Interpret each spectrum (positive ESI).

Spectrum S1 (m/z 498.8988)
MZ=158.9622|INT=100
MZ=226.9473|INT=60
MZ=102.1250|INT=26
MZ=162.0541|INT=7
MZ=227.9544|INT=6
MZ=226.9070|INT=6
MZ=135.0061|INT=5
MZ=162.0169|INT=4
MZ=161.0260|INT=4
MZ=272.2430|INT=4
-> Likely inorganic or metal-containing ion. Estimated probability 0.80. It comes off at 710 s.

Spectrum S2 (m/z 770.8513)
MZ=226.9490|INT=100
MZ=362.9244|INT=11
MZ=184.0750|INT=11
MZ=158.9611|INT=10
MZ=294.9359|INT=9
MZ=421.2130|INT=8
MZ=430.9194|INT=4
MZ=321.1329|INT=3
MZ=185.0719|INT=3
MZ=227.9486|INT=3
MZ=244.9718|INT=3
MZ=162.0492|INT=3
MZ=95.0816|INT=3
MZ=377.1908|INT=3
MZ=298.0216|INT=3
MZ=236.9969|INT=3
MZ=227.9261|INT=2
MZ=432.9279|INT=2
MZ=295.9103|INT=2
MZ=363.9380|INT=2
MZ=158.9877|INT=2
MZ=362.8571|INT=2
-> Probably not a sample metabolite as such: salt cluster ion, C11H7O18F6Na10+. Estimated probability 0.90. It comes off at 718 s.

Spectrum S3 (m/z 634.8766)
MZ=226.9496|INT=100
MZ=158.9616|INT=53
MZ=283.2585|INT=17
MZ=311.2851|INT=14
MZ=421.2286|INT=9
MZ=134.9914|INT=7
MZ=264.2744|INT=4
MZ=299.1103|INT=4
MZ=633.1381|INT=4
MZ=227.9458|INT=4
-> Likely inorganic or metal-containing ion. Estimated probability 0.80. It comes off at 679 s.

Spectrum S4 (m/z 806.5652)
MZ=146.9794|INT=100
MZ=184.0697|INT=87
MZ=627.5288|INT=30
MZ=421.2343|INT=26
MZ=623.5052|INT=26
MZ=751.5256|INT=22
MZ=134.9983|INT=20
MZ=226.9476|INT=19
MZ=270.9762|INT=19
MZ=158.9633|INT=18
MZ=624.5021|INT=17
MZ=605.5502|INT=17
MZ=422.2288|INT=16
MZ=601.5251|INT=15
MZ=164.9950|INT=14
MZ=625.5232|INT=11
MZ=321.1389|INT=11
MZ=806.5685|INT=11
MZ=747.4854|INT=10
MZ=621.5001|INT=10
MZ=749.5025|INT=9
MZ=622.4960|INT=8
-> Tentative composition C46H81NO8P+. It comes off at 656 s.

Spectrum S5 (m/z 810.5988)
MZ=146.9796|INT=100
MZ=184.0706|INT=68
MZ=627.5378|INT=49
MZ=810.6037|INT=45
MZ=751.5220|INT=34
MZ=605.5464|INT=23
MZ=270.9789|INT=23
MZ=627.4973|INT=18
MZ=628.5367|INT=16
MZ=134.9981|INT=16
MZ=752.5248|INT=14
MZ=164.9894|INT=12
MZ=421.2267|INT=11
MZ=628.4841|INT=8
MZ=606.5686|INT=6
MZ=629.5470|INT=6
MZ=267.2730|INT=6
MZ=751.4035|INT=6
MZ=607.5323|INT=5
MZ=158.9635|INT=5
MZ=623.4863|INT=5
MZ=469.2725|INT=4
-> Tentative composition C46H85NO8P+. Class: Glycerophospholipids. Estimated probability 0.78. It comes off at 661 s.
Fragment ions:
  m/z 751.5220 C43H76O8P+ (C3H9N lost)
  m/z 629.5470 C41H73O4+
  m/z 605.5464 C39H73O4+
  m/z 184.0706 C5H15NO4P+

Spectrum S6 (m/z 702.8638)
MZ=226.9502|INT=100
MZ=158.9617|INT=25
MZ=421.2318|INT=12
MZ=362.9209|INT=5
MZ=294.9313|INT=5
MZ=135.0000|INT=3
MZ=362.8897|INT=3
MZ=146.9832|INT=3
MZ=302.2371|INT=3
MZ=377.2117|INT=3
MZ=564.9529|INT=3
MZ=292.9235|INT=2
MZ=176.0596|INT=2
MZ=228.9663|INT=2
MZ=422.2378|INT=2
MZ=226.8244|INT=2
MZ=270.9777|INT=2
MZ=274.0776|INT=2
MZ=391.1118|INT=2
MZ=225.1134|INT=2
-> Probably not a sample metabolite as such: salt cluster ion, C10O10F15Na6+. Estimated probability 0.64. It comes off at 668 s.

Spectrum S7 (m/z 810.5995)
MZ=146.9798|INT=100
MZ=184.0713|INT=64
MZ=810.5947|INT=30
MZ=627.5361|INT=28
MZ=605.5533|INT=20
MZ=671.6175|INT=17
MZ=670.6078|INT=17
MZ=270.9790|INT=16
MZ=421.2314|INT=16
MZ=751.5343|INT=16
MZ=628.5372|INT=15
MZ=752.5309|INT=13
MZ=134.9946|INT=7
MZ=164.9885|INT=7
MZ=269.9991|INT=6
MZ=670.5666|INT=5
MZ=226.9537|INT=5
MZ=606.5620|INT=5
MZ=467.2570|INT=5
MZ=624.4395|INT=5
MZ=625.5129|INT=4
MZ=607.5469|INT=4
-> Tentative composition C46H85NO8P+. It comes off at 692 s.

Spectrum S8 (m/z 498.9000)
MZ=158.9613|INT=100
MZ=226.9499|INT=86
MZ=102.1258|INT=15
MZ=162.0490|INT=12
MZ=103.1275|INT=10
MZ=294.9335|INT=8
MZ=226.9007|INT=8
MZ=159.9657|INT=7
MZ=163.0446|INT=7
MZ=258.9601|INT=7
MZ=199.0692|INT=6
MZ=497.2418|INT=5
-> Likely inorganic or metal-containing ion. A better scan would help confirm this. Estimated probability 0.78. It comes off at 680 s.

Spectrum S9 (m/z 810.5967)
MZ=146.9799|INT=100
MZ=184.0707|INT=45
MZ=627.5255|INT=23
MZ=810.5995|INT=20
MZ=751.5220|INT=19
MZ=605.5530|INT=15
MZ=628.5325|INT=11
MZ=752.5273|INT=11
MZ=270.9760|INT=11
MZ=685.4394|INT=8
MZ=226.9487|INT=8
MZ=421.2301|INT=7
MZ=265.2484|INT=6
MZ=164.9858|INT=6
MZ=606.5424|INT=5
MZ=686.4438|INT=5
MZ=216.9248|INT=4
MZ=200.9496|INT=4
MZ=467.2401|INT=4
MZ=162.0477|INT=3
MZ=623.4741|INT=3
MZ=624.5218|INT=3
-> Composition C46H85NO8P+; not identified further. A better scan would help confirm this. It comes off at 595 s.

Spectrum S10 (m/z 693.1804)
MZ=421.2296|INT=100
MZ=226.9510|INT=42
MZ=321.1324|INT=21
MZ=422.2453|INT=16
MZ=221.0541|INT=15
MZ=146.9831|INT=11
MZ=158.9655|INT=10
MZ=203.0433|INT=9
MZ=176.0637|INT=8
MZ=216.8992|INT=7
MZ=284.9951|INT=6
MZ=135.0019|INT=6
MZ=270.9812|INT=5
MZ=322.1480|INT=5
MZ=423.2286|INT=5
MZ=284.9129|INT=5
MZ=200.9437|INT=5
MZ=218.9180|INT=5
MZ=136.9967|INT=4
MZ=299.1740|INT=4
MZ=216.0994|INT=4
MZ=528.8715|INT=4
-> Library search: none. No confident formula. It comes off at 648 s.

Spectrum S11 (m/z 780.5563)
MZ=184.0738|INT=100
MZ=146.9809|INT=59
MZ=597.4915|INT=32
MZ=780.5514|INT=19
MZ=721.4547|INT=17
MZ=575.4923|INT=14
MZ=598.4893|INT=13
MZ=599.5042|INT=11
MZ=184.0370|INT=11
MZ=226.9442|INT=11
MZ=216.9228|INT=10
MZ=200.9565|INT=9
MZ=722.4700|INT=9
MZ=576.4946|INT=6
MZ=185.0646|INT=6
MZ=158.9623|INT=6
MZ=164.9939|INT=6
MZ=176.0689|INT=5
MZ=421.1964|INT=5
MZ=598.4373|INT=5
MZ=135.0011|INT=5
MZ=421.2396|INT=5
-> Tentative composition C44H79NO8P+. A better scan would help confirm this. It comes off at 586 s.

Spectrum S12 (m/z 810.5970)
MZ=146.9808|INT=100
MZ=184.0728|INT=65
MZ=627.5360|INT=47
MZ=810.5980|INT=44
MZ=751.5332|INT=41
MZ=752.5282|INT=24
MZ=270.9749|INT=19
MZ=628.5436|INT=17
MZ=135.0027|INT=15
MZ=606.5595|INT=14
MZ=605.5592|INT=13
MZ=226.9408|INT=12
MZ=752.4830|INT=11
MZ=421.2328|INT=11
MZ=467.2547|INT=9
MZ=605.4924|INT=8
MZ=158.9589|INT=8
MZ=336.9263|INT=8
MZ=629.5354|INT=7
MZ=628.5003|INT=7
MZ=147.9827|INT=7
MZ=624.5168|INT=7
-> Tentative composition C46H85NO8P+. It comes off at 628 s.

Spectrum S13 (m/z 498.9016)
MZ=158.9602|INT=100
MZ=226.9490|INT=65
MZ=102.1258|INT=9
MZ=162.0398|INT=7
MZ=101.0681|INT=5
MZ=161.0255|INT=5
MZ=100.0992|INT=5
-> Likely inorganic or metal-containing ion. Estimated probability 0.80. It comes off at 649 s.

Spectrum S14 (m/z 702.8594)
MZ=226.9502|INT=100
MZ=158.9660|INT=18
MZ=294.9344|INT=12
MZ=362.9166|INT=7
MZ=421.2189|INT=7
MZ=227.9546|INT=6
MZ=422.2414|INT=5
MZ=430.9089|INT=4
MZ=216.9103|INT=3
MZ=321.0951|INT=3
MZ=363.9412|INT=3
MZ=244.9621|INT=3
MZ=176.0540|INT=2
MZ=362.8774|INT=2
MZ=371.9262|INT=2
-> Probably not a sample metabolite as such: salt cluster ion, C7H14O21P2Na9+. A better scan would help confirm this. Estimated probability 0.76. It comes off at 605 s.

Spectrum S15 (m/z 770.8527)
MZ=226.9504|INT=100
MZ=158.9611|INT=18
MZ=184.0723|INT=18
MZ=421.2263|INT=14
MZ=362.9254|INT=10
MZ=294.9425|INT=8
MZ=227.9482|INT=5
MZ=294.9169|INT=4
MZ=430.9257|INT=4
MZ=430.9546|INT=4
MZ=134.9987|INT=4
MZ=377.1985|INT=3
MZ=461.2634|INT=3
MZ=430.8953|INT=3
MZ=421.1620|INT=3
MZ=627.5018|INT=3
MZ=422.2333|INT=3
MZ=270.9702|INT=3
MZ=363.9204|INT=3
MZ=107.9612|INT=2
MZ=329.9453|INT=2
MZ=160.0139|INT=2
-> Probably not a sample metabolite as such: salt cluster ion, C11H7O18F6Na10+. Estimated probability 0.90. It comes off at 720 s.

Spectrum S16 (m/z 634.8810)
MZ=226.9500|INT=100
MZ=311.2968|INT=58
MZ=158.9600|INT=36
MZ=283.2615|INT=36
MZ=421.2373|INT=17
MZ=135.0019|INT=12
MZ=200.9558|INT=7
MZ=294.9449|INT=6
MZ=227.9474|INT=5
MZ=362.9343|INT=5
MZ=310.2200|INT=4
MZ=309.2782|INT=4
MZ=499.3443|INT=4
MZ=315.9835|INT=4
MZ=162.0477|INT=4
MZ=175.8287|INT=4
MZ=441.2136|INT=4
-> Likely inorganic or metal-containing ion. Estimated probability 0.80. It comes off at 604 s.

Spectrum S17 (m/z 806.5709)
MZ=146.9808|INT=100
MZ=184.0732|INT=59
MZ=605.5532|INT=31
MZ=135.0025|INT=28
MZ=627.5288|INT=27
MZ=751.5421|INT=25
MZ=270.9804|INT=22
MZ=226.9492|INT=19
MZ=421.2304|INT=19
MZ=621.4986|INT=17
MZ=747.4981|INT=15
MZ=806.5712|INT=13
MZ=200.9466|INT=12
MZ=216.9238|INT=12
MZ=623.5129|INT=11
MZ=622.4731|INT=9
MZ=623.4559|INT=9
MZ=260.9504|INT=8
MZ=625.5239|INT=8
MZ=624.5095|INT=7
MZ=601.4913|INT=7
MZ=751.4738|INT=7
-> Tentative composition C46H81NO8P+. A better scan would help confirm this. It comes off at 603 s.

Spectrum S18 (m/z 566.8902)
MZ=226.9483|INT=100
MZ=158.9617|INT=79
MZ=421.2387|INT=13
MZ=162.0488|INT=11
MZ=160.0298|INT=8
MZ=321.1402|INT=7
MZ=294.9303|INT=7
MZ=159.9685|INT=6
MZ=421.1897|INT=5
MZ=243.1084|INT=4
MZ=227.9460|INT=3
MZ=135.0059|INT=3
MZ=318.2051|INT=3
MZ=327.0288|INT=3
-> Probably not a sample metabolite as such: salt cluster ion, C8O8F12Na5+. Estimated probability 0.86. It comes off at 711 s.

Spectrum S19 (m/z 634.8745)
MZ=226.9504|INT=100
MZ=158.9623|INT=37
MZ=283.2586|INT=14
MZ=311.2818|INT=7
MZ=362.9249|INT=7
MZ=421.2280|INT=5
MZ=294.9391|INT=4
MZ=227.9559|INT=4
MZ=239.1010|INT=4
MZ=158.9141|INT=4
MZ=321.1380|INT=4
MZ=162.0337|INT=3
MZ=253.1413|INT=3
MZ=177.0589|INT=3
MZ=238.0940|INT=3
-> Likely inorganic or metal-containing ion. Estimated probability 0.80. It comes off at 635 s.

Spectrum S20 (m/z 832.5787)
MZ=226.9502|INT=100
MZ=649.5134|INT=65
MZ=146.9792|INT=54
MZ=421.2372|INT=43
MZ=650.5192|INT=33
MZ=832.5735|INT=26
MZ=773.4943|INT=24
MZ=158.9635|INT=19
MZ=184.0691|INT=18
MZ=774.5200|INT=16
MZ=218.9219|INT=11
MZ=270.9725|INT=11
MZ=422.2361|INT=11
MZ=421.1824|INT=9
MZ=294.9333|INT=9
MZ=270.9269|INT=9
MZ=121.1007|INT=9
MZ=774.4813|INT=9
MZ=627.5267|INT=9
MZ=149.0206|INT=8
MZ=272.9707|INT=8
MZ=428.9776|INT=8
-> Tentative composition C46H84NNaO8P+. It comes off at 720 s.

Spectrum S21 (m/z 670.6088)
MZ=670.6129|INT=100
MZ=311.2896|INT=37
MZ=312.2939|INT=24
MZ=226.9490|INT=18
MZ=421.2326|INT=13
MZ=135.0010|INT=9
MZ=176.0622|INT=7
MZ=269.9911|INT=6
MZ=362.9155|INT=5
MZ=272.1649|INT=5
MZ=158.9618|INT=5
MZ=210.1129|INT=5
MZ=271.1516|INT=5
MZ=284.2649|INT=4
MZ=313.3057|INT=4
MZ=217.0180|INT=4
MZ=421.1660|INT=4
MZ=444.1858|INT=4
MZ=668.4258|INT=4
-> Likely inorganic or metal-containing ion. A better scan would help confirm this. Estimated probability 0.78. It comes off at 687 s.

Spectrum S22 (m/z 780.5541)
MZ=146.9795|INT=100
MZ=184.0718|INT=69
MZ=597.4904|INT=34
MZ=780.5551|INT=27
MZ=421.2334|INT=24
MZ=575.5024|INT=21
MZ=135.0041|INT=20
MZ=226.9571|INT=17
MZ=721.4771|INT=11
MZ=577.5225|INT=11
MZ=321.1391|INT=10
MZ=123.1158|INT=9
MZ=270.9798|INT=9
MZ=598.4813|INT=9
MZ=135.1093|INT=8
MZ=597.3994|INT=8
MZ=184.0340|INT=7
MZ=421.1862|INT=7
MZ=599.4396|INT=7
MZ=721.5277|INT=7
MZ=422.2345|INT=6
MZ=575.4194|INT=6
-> Tentative composition C44H79NO8P+. It comes off at 722 s.

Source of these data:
Source given for the study: animalia
Instrument: maXis
Preparation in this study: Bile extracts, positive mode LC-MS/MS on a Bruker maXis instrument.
Material: bile
Method: positive mode LC-MS/MS, maXis
Title: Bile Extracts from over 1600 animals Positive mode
Tags: Bile Acids, Animals, Bile Salts
